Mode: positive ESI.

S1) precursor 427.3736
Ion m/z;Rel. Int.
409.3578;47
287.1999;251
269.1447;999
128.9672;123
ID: The ion is C26H51O4+. A better scan would help confirm this. Much of the strong signal is not assigned to this ion. Observed at 7.8 min.

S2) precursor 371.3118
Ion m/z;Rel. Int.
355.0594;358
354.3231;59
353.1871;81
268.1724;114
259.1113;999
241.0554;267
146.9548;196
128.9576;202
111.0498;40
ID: The ion is C22H43O4+. A better scan would help confirm this. Much of the strong signal is not assigned to this ion. Observed at 7.8 min.

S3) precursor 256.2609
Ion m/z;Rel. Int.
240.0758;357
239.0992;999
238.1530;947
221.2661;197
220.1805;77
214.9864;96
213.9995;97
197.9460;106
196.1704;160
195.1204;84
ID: Tentative composition C16H34NO+. Much of the strong signal is not assigned to this ion. Observed at 8.0 min.

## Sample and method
Source: Homo sapiens
MS platform: LTQ Orbitrap Velos
Study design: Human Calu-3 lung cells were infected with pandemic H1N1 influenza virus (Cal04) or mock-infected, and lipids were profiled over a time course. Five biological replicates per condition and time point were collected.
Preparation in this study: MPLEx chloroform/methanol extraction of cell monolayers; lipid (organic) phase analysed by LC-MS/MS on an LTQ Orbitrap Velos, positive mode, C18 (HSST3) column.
Treatment: pandemic H1N1 influenza virus (Cal04)
Method: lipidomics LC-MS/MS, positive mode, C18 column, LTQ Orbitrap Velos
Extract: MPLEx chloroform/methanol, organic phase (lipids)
Strain: Calu-3
Time: 12 h
Material: cultured lung cells, lipid extract
Data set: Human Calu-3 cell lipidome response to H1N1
